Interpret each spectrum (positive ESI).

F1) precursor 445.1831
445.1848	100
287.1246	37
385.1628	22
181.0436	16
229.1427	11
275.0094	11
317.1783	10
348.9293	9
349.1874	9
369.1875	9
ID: The ion is C22H30NaO8+. It comes off at 4.2 min.

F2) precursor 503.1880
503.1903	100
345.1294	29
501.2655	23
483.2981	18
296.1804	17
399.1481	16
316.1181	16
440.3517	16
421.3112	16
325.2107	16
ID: Tentative composition C24H32NaO10+. Another ion of the same compound would help confirm this. It comes off at 4.4 min.

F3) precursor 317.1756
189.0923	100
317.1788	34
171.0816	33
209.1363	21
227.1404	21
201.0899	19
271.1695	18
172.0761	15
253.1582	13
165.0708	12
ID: The ion is C19H25O4+. A better scan would help confirm this. It comes off at 4.6 min.

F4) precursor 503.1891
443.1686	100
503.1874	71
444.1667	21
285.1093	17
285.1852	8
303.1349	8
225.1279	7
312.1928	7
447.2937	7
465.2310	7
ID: Tentative composition C24H32NaO10+. (p = 0.54). It comes off at 4.7 min.

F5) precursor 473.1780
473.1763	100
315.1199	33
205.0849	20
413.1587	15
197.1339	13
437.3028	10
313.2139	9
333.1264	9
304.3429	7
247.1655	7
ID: Assigned ions: 315.1199 C16H20NaO5+, 205.0849 C12H13O3+. Tentative composition C23H30NaO9+. It comes off at 4.8 min.

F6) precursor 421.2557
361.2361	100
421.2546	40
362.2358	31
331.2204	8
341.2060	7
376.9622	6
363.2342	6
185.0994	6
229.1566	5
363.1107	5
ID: Tentative composition C22H38NaO6+. (p = 0.81). It comes off at 4.9 min.

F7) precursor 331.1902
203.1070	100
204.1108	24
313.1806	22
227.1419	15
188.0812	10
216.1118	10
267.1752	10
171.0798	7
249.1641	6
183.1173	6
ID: Likely 15-Hydroxy-7-oxodehydroabietic acid, CC(C)(O)c1ccc2c(c1)C(=O)CC1C(C)(C(=O)O)CCCC21C or a close isomer (C20H26O4, [M+H]+). (p = 0.73). It comes off at 4.9 min.
Chance of each structure for C20H26O4 [M+H]+: 15-Hydroxy-7-oxodehydroabietic acid, CC(C)(O)c1ccc2c(c1)C(=O)CC1C(C)(C(=O)O)CCCC21C (0.26); something else (0.74)

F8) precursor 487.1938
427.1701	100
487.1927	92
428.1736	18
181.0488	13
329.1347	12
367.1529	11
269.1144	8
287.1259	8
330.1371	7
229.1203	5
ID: Fragments: 329.1347 C17H22NaO5+, 269.1144 C15H18NaO3+, 181.0488 C9H9O4+. The ion is C24H32NaO9+. It comes off at 4.9 min.

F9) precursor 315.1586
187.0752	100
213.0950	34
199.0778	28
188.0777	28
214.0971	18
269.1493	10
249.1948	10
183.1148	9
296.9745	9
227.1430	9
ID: C19H23O4+; most likely C19H22O4 as [M+H]+. No structure assigned. It comes off at 5.0 min.

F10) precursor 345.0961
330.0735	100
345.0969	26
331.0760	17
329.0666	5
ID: Likely Eupatilin, COc1ccc(-c2cc(=O)c3c(O)c(OC)c(O)cc3o2)cc1OC or a close isomer (C18H16O7, [M+H]+). (p = 0.77). It comes off at 5.0 min.
Chance of each structure for C18H16O7 [M+H]+: Eupatilin, COc1ccc(-c2cc(=O)c3c(O)c(OC)c(O)cc3o2)cc1OC (0.32); Cirsilineol, COc1cc(-c2cc(=O)c3c(O)c(OC)c(OC)cc3o2)ccc1O (0.04); something else (0.64)

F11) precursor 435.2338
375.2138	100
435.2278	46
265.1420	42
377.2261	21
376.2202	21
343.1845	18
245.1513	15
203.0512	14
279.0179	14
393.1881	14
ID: Tentative composition C22H36NaO7+. A better scan would help confirm this. It comes off at 5.0 min.

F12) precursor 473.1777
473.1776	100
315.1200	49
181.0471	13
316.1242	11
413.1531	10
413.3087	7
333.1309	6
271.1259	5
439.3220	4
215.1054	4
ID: Tentative composition C23H30NaO9+. (p = 0.87). It comes off at 5.0 min.

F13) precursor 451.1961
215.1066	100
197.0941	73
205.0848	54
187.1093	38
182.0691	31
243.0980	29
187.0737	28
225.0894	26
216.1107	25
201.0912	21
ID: Tentative composition C24H27N4O5+. (p = 0.57). It comes off at 5.0 min.

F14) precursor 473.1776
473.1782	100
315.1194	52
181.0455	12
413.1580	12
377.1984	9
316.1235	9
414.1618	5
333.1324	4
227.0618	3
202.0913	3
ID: Tentative composition C23H30NaO9+. A better scan would help confirm this. (p = 0.86). It comes off at 5.1 min.

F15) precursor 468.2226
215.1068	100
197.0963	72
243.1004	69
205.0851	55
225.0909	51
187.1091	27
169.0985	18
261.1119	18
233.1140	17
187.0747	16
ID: Assigned ions: 261.1119 C15H17O4+, 243.1004 C15H15O3+, 225.0909 C15H13O2+, 215.1068 C14H15O2+, 205.0851 C12H13O3+, 197.0963 C14H13O+. C23H34NO9+; most likely C23H30O9 as [M+NH4]+. No structure assigned. (p = 0.82). It comes off at 5.1 min.

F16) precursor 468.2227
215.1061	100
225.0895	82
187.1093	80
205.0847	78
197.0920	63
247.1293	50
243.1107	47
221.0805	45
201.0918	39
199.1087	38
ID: The ion is C23H34NO9+. A better scan would help confirm this. It comes off at 5.1 min.

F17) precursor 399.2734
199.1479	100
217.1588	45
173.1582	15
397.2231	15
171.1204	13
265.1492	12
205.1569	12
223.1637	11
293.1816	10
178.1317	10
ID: Tentative composition C22H39O6+. (p = 0.54). It comes off at 5.1 min.

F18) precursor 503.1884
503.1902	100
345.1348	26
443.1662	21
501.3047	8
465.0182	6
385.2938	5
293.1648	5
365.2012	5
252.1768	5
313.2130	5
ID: C24H32NaO10+; most likely C24H32O10 as [M+Na]+. No structure assigned. It comes off at 5.2 min.

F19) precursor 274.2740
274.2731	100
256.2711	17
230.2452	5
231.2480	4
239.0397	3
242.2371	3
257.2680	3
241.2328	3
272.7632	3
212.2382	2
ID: Tentative composition C16H36NO2+. It comes off at 5.3 min.

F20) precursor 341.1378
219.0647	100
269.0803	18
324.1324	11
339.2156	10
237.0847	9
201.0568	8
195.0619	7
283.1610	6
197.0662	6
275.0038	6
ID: Fragments: 269.0803 C16H13O4+, 219.0647 C12H11O4+. Tentative composition C20H21O5+. (p = 0.75). It comes off at 5.7 min.

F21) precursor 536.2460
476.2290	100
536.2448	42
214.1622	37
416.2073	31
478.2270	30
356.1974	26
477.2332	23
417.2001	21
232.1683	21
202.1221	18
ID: Tentative composition C25H39NNaO10+. A better scan would help confirm this. (p = 0.78). It comes off at 5.7 min.

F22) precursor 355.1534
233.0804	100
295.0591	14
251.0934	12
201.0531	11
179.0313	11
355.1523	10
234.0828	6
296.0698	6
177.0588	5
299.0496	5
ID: Tentative composition C21H23O5+. A better scan would help confirm this. (p = 0.82). It comes off at 6.1 min.

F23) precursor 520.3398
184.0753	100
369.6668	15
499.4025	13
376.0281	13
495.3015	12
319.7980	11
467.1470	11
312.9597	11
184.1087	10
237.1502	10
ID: A weak lead: LPC 18:2, C26H50NO7P, [M+H]+. (p = 0.57). It comes off at 6.2 min.

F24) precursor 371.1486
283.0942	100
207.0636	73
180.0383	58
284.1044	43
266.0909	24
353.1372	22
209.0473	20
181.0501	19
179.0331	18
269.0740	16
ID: Tentative composition C21H23O6+. A better scan would help confirm this. It comes off at 6.3 min.

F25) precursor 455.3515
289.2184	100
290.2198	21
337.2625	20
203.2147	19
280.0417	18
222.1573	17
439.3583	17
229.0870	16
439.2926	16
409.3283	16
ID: Tentative composition C30H47O3+. Much of the strong signal is not assigned to this ion. It comes off at 6.4 min.

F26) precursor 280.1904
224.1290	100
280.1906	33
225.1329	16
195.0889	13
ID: Tentative composition C16H26NO3+. A better scan would help confirm this. It comes off at 6.5 min.

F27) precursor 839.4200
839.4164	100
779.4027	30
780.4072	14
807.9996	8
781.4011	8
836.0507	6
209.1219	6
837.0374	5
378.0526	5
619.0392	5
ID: Tentative composition C44H64NaO14+. A better scan would help confirm this. It comes off at 6.5 min.

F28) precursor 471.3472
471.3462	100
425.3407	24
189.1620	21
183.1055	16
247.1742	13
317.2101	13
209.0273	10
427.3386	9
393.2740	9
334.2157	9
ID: The ion is C30H47O4+. It comes off at 6.7 min.

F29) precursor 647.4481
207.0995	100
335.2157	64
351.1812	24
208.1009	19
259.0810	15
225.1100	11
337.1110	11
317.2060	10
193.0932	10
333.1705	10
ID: The ion is C36H64NaO8+. A better scan would help confirm this. (p = 0.91). It comes off at 6.7 min.

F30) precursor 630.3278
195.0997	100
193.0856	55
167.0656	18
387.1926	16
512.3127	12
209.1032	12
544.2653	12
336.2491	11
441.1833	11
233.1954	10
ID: Tentative composition C34H48NO10+. A better scan would help confirm this. It comes off at 7.1 min.

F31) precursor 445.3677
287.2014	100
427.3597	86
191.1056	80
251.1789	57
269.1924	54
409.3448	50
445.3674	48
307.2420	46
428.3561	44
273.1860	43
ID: The ion is C29H49O3+. A better scan would help confirm this. Much of the strong signal is not assigned to this ion. It comes off at 7.2 min.

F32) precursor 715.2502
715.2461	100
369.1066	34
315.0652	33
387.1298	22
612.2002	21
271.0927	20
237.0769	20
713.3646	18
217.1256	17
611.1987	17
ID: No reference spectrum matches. Formula: undetermined. It comes off at 7.4 min.

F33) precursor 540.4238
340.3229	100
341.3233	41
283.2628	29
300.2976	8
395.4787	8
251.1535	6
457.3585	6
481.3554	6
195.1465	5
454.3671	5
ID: Tentative composition C31H58NO6+. A better scan would help confirm this. It comes off at 7.5 min.

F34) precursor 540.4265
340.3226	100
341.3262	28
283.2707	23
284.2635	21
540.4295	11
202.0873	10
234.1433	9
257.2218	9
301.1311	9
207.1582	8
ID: Tentative composition C31H58NO6+. A better scan would help confirm this. It comes off at 7.5 min.

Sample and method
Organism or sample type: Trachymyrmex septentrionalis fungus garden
Acquired on: maXis
Study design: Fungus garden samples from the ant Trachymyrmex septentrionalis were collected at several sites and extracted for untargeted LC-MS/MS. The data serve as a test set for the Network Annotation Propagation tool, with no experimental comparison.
Method: C18 reversed phase, ESI, maXis Q-TOF
Extract: dichloromethane/methanol
Material: fungus garden
Dataset: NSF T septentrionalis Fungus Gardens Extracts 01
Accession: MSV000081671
